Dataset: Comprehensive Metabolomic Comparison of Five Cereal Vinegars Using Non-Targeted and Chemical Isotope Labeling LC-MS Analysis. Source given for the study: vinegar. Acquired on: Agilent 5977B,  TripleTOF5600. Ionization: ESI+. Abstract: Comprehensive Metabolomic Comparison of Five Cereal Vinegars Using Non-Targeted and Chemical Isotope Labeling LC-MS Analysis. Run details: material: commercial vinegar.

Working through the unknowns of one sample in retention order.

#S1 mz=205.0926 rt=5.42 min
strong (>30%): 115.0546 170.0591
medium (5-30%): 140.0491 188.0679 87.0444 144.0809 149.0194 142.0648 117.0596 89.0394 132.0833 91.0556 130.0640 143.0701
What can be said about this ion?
Fragments with one fitting formula: 144.0809 C10H10N+.

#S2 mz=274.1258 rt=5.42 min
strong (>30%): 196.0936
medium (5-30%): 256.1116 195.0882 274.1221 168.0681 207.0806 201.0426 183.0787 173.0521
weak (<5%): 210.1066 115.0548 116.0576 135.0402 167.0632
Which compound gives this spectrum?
Ion formula C15H17N2O3+; adduct and structure open. The selected precursor is its M+1 isotope peak.

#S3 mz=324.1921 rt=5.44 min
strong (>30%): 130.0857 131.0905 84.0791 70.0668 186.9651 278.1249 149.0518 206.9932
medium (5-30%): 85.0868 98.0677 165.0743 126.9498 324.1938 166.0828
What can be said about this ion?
Best ion formula, uncertain: C14H28NO7+. The selected precursor is its M+2 isotope peak.

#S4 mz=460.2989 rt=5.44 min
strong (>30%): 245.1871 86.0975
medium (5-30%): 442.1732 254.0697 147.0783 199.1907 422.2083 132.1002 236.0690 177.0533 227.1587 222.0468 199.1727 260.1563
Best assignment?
Fragments with one fitting formula: 86.0975 C5H12N+. Commonly read as 86.0975 (leucine or isoleucine immonium), though other structures fit.

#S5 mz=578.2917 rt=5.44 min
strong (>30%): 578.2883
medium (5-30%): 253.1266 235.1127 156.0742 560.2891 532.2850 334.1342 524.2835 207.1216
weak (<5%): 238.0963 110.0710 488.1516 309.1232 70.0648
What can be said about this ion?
Precursor loses CH2O2 to 532.2850. Fragments with one fitting formula: 70.0648 C4H8N+.

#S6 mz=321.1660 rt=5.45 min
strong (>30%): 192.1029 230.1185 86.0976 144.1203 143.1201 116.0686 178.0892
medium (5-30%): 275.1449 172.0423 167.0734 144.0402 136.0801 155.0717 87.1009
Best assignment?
Fragments with one fitting formula: 86.0976 C5H12N+. Commonly read as 86.0976 (leucine or isoleucine immonium), though other structures fit.

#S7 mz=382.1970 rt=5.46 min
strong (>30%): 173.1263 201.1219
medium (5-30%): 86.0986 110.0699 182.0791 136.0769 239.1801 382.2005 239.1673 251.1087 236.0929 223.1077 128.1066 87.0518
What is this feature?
Ion formula C18H28N3O6+; adduct and structure open.

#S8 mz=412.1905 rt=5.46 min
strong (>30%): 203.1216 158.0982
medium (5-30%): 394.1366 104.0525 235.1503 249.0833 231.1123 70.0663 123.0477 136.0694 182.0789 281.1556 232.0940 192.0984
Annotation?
Best ion formula, uncertain: C19H30N3O5S+. Confidence 0.62.
Peak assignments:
  70.0663 = C4H8N+
  104.0525 = C4H10NS+
  123.0477 = C4H11O2S+
  192.0984 = C6H14N3O4+
  203.1216 = C9H19N2OS+
  231.1123 = C13H15N2O2+
  232.0940 = C8H14N3O5+
  235.1503 = C15H23S+
  249.0833 = C13H15NO2S+•
Ranked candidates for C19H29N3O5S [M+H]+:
  Met-Val-Tyr, CSCCC(N)C(=O)NC(C(=O)NC(Cc1ccc(O)cc1)C(=O)O)C(C)C: 11%
  Val-Met-Tyr, CSCCC(NC(=O)C(N)C(C)C)C(=O)NC(Cc1ccc(O)cc1)C(=O)O: 10%
  CCCC(NC(=O)C(N)CCSC)C(=O)NC(Cc1ccc(O)cc1)C(=O)O (in silico): 4%
  none of these: 75%

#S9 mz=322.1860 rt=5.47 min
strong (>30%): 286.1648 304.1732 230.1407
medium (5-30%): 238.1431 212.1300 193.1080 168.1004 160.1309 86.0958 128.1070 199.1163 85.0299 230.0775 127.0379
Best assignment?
Precursor loses 2 H2O to 286.1648. Fragments with one fitting formula: 86.0958 C5H12N+. Commonly read as 86.0958 (leucine or isoleucine immonium), though other structures fit.

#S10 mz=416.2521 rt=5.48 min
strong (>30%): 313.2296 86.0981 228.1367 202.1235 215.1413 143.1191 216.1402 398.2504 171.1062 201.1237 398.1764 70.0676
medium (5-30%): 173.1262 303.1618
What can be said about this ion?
Fragments with one fitting formula: 143.1191 C7H15N2O+.

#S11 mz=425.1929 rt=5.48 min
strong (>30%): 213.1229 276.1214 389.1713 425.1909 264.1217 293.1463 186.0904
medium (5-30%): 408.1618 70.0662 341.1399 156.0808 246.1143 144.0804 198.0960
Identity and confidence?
Precursor loses 2 H2O to 389.1713. Fragments with one fitting formula: 156.0808 C11H10N+, 144.0804 C10H10N+, 70.0662 C4H8N+. Commonly read as 70.0662 (proline immonium), though other structures fit.

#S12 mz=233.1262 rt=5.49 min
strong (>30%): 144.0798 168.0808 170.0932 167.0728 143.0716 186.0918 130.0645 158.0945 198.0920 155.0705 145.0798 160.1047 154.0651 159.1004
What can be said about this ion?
Best ion formula, uncertain: C13H17N2O2+. The call may need more than this one scan. Confidence 0.76.
Peak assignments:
  130.0645 = C9H8N+
  144.0798 = C10H10N+
  154.0651 = C11H8N+
  167.0728 = C12H9N+•
  168.0808 = C12H10N+
  186.0918 = C12H12NO+
  198.0920 = C13H12NO+

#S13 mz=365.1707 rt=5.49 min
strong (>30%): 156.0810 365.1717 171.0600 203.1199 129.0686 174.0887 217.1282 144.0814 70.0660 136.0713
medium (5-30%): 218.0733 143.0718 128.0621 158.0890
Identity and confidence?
Best ion formula, uncertain: C18H25N2O6+. Confidence 0.54.
Peak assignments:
  70.0660 = C4H8N+
  128.0621 = C10H8+•
  143.0718 = C10H9N+•
  144.0814 = C10H10N+
  156.0810 = C11H10N+
  171.0600 = C3H11N2O6+
  218.0733 = C16H10O+•
  365.1717 = C18H25N2O6+ precursor

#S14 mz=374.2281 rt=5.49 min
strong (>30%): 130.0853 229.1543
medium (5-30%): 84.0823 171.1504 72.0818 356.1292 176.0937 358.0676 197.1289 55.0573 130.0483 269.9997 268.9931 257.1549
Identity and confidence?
Precursor loses C8H13NO5 to 171.1504. Fragments with one fitting formula: 171.1504 C9H19N2O+, 72.0818 C4H10N+.

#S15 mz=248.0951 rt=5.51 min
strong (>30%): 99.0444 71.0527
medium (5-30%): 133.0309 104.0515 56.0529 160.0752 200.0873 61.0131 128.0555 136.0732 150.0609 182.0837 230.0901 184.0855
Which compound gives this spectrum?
Likely formula C10H17NO4S ([M+H]+, ion C10H18NO4S+). Likely class: Carboxylic acids and derivatives. Confidence 0.88.
Peak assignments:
  99.0444 = C5H7O2+
  133.0309 = C5H9O2S+
  160.0752 = C10H10NO+
  182.0837 = C6H16NO3S+
Ranked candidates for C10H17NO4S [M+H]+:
  4-methylsulfanyl-2-(4-oxopentanoylamino)butanoic acid, CSCCC(NC(=O)CCC(C)=O)C(=O)O (in silico): 18%
  none of these: 82%

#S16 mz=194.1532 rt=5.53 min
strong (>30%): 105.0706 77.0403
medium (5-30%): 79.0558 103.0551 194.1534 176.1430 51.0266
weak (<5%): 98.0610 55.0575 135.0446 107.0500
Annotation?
Precursor loses H2O to 176.1430. Fragments with one fitting formula: 105.0706 C8H9+.

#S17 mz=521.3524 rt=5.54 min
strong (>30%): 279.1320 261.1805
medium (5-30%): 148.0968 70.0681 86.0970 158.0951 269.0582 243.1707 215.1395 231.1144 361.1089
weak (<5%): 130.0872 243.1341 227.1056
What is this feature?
Fragments with one fitting formula: 148.0968 C6H14NO3+, 86.0970 C5H12N+.

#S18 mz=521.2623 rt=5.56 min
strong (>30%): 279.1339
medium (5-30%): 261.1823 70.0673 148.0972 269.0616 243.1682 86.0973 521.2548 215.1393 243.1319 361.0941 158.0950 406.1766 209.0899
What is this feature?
Best ion formula, uncertain: C25H37N4O8+. A better scan would help confirm this. Confidence 0.57.
Peak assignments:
  86.0973 = C5H12N+
  148.0972 = C6H14NO3+
  215.1393 = C10H19N2O3+
  261.1823 = C12H25N2O4+
  279.1339 = C14H19N2O4+
  361.0941 = C18H17O8+
  406.1766 = C23H24N3O4+
  521.2548 = C25H37N4O8+ precursor

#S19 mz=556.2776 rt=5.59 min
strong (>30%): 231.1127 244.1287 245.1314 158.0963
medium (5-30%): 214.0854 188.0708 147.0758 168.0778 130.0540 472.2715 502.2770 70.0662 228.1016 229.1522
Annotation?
Fragments with one fitting formula: 158.0963 C11H12N+, 147.0758 C5H11N2O3+, 70.0662 C4H8N+.

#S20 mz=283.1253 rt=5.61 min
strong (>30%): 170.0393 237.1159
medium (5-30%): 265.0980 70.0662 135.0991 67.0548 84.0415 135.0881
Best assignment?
Fragments with one fitting formula: 70.0662 C4H8N+, 67.0548 C5H7+. Commonly read as 70.0662 (proline immonium), though other structures fit. Formula candidates: C17H16FN2O+ (score 0.13, explains 62%).

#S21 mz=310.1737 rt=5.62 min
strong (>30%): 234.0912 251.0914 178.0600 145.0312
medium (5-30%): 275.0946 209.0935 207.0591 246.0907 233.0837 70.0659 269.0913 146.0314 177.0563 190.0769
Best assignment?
Ion formula C13H25N3NaO4+; adduct and structure open. This ion alone may not settle the call. Much of the strong signal is not assigned to this ion.

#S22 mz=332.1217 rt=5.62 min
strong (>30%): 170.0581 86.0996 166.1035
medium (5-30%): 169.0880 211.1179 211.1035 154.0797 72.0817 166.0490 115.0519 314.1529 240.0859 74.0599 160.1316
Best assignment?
Fragments with one fitting formula: 74.0599 C3H8NO+, 72.0817 C4H10N+.

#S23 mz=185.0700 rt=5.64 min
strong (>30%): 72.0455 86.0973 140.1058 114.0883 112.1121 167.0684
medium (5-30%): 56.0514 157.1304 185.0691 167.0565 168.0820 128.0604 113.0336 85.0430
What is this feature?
Fragments with one fitting formula: 72.0455 C3H6NO+.

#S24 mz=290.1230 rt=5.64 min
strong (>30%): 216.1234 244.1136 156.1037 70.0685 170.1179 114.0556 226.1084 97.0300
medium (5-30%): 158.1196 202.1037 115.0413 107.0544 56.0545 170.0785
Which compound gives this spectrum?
Best ion formula, uncertain: C12H20NO7+.

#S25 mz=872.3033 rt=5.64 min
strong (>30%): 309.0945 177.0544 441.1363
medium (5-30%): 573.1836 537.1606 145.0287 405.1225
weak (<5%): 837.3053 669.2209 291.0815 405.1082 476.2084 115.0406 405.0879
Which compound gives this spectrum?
Ion formula C35H54NO24+; adduct and structure open.

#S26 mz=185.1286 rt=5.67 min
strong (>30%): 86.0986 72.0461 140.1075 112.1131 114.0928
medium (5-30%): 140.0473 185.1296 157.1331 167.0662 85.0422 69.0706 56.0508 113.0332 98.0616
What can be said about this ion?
Ion formula C9H17N2O2+; adduct and structure open. A better scan would help confirm this. Much of the strong signal is not assigned to this ion.

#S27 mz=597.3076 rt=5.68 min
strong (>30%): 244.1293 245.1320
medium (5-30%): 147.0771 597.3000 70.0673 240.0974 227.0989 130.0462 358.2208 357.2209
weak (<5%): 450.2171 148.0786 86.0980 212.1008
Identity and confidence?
Likely formula C26H41N7O9 ([M+H]+, ion C26H42N7O9+). The selected precursor is its M+1 isotope peak. Confidence 0.87.

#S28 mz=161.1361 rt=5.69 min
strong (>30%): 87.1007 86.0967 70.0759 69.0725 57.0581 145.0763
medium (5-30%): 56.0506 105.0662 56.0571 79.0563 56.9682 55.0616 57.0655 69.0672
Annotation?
Ion formula C8H18NO2+; adduct and structure open. The selected precursor is its M+1 isotope peak.

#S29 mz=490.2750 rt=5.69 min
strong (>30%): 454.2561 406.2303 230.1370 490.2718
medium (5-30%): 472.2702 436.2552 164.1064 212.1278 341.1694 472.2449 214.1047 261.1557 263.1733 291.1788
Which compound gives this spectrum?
Precursor loses 2 H2O to 454.2561. Formula candidates: C22H40N3O9+ (score 0.10, explains 88%).
